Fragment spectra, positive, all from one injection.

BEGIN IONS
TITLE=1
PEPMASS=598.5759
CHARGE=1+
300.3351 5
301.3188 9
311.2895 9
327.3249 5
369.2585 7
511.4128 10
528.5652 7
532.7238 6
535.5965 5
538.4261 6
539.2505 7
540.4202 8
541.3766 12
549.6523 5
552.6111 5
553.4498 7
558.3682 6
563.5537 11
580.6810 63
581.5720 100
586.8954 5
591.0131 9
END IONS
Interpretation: Tentative composition C37H76NO4+. Confidence 0.80. It comes off at 3815 s.
Assigned peaks: 327.3249 = C21H43O2+

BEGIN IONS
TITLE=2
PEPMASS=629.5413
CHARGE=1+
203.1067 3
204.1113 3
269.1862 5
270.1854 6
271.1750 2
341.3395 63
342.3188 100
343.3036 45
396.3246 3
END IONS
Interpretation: Tentative composition C41H71O4+. What was isolated is the M+2 isotope of that ion. It comes off at 3411 s.

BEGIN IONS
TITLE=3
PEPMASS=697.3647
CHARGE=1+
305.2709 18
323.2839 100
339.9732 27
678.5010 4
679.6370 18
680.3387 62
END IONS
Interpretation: Formula candidates: C29H59N2NaO13P+ 0.08. Losses from the precursor: NH3 to 680.3387. It comes off at 3553 s.

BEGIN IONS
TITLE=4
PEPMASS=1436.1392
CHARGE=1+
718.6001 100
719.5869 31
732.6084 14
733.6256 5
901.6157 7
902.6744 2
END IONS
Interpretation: Tentative composition C80H161N2O14P2+. This ion alone may not settle the call. Much of the strong signal is not assigned to this ion. It comes off at 3442 s.

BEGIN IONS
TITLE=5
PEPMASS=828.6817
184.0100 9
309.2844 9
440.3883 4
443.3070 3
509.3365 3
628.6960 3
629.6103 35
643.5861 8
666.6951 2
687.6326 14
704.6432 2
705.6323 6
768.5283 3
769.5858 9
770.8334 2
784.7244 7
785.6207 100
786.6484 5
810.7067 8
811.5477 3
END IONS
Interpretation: Tentative composition C48H92NO9+. What was isolated is the M+2 isotope of that ion. It comes off at 3631 s.

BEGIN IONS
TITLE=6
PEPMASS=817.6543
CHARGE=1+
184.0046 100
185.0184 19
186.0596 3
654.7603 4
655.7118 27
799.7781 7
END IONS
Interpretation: Tentative composition C47H91N2NaO5P+. This ion alone may not settle the call. Confidence 0.79. It comes off at 3747 s.

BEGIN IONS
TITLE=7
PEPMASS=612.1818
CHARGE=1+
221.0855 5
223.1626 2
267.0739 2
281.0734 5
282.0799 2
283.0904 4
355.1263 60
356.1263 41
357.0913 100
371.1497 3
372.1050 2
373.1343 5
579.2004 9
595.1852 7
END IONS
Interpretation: Likely siloxane background ion. This scan alone may not settle the call. Confidence 0.93. It comes off at 3512 s.

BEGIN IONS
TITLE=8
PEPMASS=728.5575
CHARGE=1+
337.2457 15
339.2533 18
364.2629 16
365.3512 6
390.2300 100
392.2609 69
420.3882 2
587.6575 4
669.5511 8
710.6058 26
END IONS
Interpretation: Likely formula C41H78NO7P ([M+H]+, ion C41H79NO7P+). Class: Glycerophospholipids. This scan alone may not settle the call. Confidence 0.92. It comes off at 3607 s.
Assigned peaks: 339.2533 = C20H35O4+; 364.2629 = C25H34NO+; 390.2300 = C23H35O3P+•

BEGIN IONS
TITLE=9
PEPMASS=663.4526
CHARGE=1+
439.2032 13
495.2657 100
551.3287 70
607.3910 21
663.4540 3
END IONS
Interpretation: Likely Tris(2,4-di-tert-butylphenyl)phosphate, CC(C)(C)c1ccc(OP(=O)(Oc2ccc(C(C)(C)C)cc2C(C)(C)C)Oc2ccc(C(C)(C)C)cc2C(C)(C)C)c(C(C)(C)C)c1 or a close isomer (C42H63O4P, [M+H]+). Class: Organic phosphoric acids and derivatives. Confidence 0.75. It comes off at 3642 s.
Candidates for C42H63O4P [M+H]+, with the chance of each: Tris(2,4-di-tert-butylphenyl)phosphate, CC(C)(C)c1ccc(OP(=O)(Oc2ccc(C(C)(C)C)cc2C(C)(C)C)Oc2ccc(C(C)(C)C)cc2C(C)(C)C)c(C(C)(C)C)c1: 40%; tris(3,5-ditert-butylphenyl) phosphate, CC(C)(C)c1cc(OP(=O)(Oc2cc(C(C)(C)C)cc(C(C)(C)C)c2)Oc2cc(C(C)(C)C)cc(C(C)(C)C)c2)cc(C(C)(C)C)c1: 4%; other: 56%
Assigned peaks: 439.2032 = C26H32O4P+; 495.2657 = C30H40O4P+ loss of C12H24; 551.3287 = C34H48O4P+ loss of C8H16; 607.3910 = C38H56O4P+ loss of C4H8; 663.4540 = C42H64O4P+ (precursor)

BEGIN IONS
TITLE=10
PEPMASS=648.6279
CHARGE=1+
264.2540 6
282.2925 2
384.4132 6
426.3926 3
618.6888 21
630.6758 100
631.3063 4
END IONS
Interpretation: Composition C42H82NO3+; not identified further. This scan alone may not settle the call. Much of the strong signal is not assigned to this ion. It comes off at 3700 s.

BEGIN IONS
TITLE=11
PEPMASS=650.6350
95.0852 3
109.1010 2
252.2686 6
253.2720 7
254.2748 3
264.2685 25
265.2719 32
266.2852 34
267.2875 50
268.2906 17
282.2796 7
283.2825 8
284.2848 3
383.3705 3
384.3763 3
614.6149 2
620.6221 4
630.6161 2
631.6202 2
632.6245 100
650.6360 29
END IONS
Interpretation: Composition C42H82NO3+; not identified further. What was isolated is the M+2 isotope of that ion. It comes off at 3774 s.

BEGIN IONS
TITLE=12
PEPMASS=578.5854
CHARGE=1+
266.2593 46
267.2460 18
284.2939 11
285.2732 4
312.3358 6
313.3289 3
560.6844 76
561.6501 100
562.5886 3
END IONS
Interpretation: Composition C38H76NO2+; not identified further. This scan alone may not settle the call. Much of the strong signal is not assigned to this ion. It comes off at 3724 s.

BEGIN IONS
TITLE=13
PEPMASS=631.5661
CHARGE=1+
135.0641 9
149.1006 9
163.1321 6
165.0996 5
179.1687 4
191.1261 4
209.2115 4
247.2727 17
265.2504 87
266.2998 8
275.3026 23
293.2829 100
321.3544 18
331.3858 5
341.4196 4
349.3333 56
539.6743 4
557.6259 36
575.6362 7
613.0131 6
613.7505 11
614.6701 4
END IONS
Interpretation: Tentative composition C41H75O4+. This scan alone may not settle the call. It comes off at 3548 s.

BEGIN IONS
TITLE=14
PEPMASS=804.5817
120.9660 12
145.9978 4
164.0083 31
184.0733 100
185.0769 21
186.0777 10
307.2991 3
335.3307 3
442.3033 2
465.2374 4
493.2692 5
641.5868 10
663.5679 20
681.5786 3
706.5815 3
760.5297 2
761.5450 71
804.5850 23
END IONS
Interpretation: Tentative composition C45H84NNaO7P+. Confidence 0.74. It comes off at 3742 s.
Assigned peaks: 164.0083 = C2H8NNaO4P+; 465.2374 = C23H39NaO6P+; 493.2692 = C25H43NaO6P+; 641.5868 = C43H77O3+ loss of C2H7NNaO4P; 663.5679 = C43H76NaO3+ loss of C2H8NO4P; 761.5450 = C43H79NaO7P+ loss of C2H5N; 804.5850 = C45H84NNaO7P+ (precursor)

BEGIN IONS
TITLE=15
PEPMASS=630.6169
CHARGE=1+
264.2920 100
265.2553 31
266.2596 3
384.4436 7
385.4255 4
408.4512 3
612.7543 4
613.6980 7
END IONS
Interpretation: Composition C42H80NO2+; not identified further. This scan alone may not settle the call. It comes off at 3769 s.

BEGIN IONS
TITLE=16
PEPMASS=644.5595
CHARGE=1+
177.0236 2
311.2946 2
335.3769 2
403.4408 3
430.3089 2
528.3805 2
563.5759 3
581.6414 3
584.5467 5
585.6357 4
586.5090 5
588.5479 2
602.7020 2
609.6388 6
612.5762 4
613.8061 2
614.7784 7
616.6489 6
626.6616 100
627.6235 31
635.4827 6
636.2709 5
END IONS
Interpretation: Likely inorganic or metal-containing ion. Confidence 0.65. It comes off at 3666 s.

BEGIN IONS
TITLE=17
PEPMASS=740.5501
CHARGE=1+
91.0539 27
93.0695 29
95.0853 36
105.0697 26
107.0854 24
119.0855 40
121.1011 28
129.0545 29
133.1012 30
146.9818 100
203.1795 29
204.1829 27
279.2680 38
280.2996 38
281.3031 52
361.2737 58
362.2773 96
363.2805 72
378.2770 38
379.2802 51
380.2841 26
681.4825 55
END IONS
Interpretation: Low-mass fragments fit 133.1012 C10H13+, 129.0545 C6H9O3+, 121.1011 C9H13+, 119.0855 C9H11+, 107.0854 C8H11+, 105.0697 C8H9+, 95.0853 C7H11+, 93.0695 C7H9+, 91.0539 C7H7+. Commonly read as 91.0539 (benzyl or tropylium), though other structures fit. It comes off at 3418 s.

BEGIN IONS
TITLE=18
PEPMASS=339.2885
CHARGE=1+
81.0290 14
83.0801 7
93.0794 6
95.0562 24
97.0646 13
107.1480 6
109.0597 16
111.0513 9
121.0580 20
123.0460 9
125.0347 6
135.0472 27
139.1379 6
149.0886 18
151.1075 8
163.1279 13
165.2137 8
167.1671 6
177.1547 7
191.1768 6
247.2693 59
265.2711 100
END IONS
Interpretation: Composition C21H39O3+; not identified further. This scan alone may not settle the call. It comes off at 3477 s.

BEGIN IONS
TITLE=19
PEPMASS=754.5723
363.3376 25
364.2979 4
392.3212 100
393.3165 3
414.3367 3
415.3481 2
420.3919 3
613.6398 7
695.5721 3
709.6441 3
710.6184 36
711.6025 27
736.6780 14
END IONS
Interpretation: Tentative composition C43H81NO7P+. Confidence 0.71. It comes off at 3634 s.
Assigned peaks: 364.2979 = C19H43NO3P+

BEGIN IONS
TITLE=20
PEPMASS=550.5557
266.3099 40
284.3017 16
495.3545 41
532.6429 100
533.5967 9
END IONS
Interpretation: Composition C36H72NO2+; not identified further. This scan alone may not settle the call. Much of the strong signal is not assigned to this ion. It comes off at 3564 s.

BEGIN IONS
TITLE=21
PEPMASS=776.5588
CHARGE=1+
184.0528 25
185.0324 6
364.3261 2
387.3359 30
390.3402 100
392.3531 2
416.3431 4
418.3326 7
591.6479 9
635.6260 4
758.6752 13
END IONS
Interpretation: Tentative composition C45H79NO7P+. This scan alone may not settle the call. Confidence 0.65. It comes off at 3421 s.
Assigned peaks: 418.3326 = C26H44NO3+

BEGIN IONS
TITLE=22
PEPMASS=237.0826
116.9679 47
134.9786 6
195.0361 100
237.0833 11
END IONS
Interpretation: Reads as calcium adduct ion (CaC8H21O3S+). Confidence 0.93. It comes off at 3589 s.

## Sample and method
Source: Homo sapiens
Instrument: LTQ Orbitrap Velos
Sample metadata: treatment: MERS-CoV expressing RFP infection; material: Calu-3 2B4 cells; time: 0 hours; method: lipidomics, positive mode
Data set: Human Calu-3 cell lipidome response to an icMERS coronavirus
